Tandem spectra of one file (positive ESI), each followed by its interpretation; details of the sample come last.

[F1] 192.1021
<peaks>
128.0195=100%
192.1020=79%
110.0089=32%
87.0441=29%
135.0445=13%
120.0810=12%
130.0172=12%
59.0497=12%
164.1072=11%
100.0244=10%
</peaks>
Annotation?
Best ion formula, uncertain: C11H14NO2+. Another ion of the same compound would help confirm this. Observed at 4.4 min.

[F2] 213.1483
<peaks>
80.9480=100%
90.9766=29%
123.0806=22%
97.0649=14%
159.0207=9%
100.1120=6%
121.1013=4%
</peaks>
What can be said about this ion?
Best ion formula, uncertain: C12H21O3+. Some main peaks are unassigned, so the spectrum may be mixed. Observed at 4.6 min.

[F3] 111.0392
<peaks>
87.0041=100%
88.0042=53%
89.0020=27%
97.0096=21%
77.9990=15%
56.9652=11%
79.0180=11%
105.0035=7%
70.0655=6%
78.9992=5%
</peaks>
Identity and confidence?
Unknown. Observed at 4.9 min.

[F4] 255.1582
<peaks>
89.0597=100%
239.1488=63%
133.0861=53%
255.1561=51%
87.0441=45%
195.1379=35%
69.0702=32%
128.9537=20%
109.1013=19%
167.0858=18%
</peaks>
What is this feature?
Neutral losses: C2H4O2 to 195.1379, C6H10O4 to 109.1013. By mass alone: 133.0861 C6H13O3+, 109.1013 C8H13+, 89.0597 C4H9O2+, 87.0441 C4H7O2+, 69.0702 C5H9+. Commonly read as 133.0861 (polyethylene glycol unit), 89.0597 (polyethylene glycol unit), though other structures fit. Observed at 5.3 min.

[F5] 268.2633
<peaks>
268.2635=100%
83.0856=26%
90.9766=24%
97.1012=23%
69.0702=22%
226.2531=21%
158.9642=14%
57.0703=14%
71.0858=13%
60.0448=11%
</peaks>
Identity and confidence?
Best ion formula, uncertain: C17H34NO+. (p = 0.80). Observed at 5.5 min.
Fragment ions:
- 57.0703 = C4H9+
- 60.0448 = C2H6NO+
- 69.0702 = C5H9+
- 71.0858 = C5H11+
- 83.0856 = C6H11+
- 97.1012 = C7H13+
- 226.2531 = C15H32N+ (C2H2O lost)
- 268.2635 = precursor
Possible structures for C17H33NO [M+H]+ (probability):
- N-[(E)-pentadec-2-enyl]acetamide, CCCCCCCCCCCCC=CCNC(C)=O 20%
- something else 80%

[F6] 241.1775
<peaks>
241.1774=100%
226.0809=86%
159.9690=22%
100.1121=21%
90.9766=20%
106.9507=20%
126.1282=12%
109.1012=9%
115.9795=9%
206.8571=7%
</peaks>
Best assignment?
Best ion formula, uncertain: C12H26NaO3+. Another ion of the same compound would help confirm this. Some main peaks are unassigned, so the spectrum may be mixed. Observed at 5.7 min.

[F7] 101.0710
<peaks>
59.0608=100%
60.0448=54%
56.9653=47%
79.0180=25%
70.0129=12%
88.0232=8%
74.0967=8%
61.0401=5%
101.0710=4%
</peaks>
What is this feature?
Best ion formula, uncertain: C4H9N2O+. (p = 0.88). Observed at 5.7 min.
Fragment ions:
- 59.0608 = C2H7N2+ (C2H2O lost)
- 60.0448 = C2H6NO+ (C2H3N lost)
- 101.0710 = precursor

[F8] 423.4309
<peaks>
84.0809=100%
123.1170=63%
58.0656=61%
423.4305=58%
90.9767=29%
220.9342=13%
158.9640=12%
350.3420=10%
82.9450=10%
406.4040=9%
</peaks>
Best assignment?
Likely N-(2,2,6,6-tetramethylpiperidin-4-yl)octadecanamide, CCCCCCCCCCCCCCCCCC(=O)NC1CC(C)(C)NC(C)(C)C1 or a close isomer (C27H54N2O, [M+H]+). Class: Fatty Acyls. (p = 0.75). Observed at 6.4 min.
Fragment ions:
- 58.0656 = C3H8N+
- 84.0809 = C5H10N+
- 123.1170 = C9H15+
- 350.3420 = C23H44NO+ (C4H11N lost)
- 406.4040 = C27H52NO+ (NH3 lost)
- 423.4305 = precursor
Possible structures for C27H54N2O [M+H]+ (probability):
- N-(2,2,6,6-tetramethylpiperidin-4-yl)octadecanamide, CCCCCCCCCCCCCCCCCC(=O)NC1CC(C)(C)NC(C)(C)C1 75%
- something else 25%

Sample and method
Mass spectrometer: Q Exactive
Study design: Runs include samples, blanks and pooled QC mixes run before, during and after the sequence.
Dataset: Laboratory UC Berkeley Metabolomics
